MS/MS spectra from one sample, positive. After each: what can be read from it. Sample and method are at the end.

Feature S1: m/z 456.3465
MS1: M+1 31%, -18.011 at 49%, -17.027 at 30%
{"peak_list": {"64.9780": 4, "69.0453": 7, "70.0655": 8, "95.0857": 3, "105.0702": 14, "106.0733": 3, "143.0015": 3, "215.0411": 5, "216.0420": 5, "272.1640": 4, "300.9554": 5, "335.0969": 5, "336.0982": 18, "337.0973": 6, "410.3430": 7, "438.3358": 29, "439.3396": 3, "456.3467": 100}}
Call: Mass differences fit H2O to 438.3358, CH2O2 to 410.3430. By mass alone: 105.0702 C8H9+, 95.0857 C7H11+, 70.0655 C4H8N+, 69.0453 C3H5N2+. Often a marker: 70.0655 (proline immonium); isomers are possible. RT = 6.5 min CE 40.

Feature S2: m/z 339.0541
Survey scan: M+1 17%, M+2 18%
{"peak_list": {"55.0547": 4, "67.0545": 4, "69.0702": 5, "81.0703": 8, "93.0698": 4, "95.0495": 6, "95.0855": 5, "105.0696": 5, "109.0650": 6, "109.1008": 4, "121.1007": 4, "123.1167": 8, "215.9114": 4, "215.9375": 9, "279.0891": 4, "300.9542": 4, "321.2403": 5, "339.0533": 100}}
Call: Ranked ion formulas (unconfirmed): C15H15O7S+ (score 0.38, explains 73%). By mass alone: 123.1167 C9H15+, 121.1007 C9H13+, 109.1008 C8H13+, 109.0650 C7H9O+, 105.0696 C8H9+, 95.0855 C7H11+, 95.0495 C6H7O+, 93.0698 C7H9+, 81.0703 C6H9+, 69.0702 C5H9+, 67.0545 C5H7+, 55.0547 C4H7+. RT = 6.5 min CE 40.

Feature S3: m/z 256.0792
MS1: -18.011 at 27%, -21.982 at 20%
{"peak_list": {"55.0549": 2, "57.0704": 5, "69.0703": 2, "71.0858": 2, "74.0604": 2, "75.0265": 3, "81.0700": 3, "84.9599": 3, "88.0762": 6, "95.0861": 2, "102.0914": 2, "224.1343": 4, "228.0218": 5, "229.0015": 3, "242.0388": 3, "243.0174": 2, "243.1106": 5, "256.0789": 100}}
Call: By mass alone: 88.0762 C4H10NO+, 74.0604 C3H8NO+, 71.0858 C5H11+, 69.0703 C5H9+, 57.0704 C4H9+, 55.0549 C4H7+. RT = 6.5 min CE 40.

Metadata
Species: Triticum aestivum
Mass spectrometer: Thermo Q Exactive HF-X Orbitrap
Strain: Zhengmai 7698
Extract: 80% methanol
Method: positive polarity, C18
Material: grain
Run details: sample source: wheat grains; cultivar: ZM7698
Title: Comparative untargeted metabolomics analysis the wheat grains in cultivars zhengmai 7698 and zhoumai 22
